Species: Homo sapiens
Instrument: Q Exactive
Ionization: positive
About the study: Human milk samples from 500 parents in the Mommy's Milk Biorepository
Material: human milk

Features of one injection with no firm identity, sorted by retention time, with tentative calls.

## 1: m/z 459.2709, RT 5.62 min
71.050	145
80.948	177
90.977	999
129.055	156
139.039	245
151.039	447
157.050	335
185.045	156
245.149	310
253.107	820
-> Fragments with one fitting formula: 157.050 C7H9O4+, 139.039 C7H7O3+, 129.055 C6H9O3+, 71.050 C4H7O+.

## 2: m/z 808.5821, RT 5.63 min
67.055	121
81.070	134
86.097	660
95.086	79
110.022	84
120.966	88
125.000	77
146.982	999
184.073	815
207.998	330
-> Ion formula probably C44H84NNaO8P+. Estimated probability 0.52.
Peak formulas, by exact mass: 67.055 = C5H7+; 81.070 = C6H9+; 86.097 = C5H12N+; 95.086 = C7H11+; 110.022 = C3H5NNaO2+; 146.982 = C2H5NaO4P+; 207.998 = C3H8NNaO6P+

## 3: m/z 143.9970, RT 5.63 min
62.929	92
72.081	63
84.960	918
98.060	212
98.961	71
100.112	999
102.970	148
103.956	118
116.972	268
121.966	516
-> Likely inorganic or metal-containing ion. Estimated probability 0.80.

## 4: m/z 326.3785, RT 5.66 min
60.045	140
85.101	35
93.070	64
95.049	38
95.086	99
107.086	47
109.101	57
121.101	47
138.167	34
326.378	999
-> The ion is C22H48N+. A better scan would help confirm this.

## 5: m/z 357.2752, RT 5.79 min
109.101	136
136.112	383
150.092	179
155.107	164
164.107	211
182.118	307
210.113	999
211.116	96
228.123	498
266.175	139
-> Likely formula C19H33NO4 ([M+NH4]+, ion C19H37N2O4+). Estimated probability 0.97.
Peak formulas, by exact mass: 109.101 = C8H13+; 136.112 = C9H14N+; 150.092 = C9H12NO+; 155.107 = C9H15O2+; 164.107 = C10H14NO+; 182.118 = C10H16NO2+; 228.123 = C11H18NO4+

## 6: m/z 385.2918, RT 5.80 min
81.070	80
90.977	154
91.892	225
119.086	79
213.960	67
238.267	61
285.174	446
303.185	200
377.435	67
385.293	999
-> The ion is C20H42NaO5+. This ion alone may not settle the call. Much of the strong signal is not assigned to this ion.

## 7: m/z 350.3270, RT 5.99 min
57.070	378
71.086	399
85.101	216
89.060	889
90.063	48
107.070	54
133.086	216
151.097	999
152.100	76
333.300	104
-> [M+NH4]+ of C19H40O4; a weak lead is 2-[2-(2-tridecoxyethoxy)ethoxy]ethanol, CCCCCCCCCCCCCOCCOCCOCCO or something close to it. Class: Organooxygen compounds. Estimated probability 0.59.
Chance of each structure for C19H40O4 [M+NH4]+: 2-[2-(2-tridecoxyethoxy)ethoxy]ethanol, CCCCCCCCCCCCCOCCOCCOCCO (0.59); 2-[2-[2-(11-methyldodecoxy)ethoxy]ethoxy]ethanol, CC(C)CCCCCCCCCCOCCOCCOCCO (0.07); other (0.34)
Peak formulas, by exact mass: 57.070 = C4H9+; 71.086 = C5H11+; 85.101 = C6H13+; 107.070 = C4H11O3+; 151.097 = C6H15O4+; 333.300 = C19H41O4+ (NH3 lost)

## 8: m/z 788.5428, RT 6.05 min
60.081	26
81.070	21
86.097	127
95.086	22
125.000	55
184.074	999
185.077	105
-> Likely the lipid PS 36:2 (C42H78NO10P, [M+H]+). Estimated probability 0.86.
Peak formulas, by exact mass: 86.097 = C5H12N+; 125.000 = C2H6O4P+; 184.074 = C5H15NO4P+
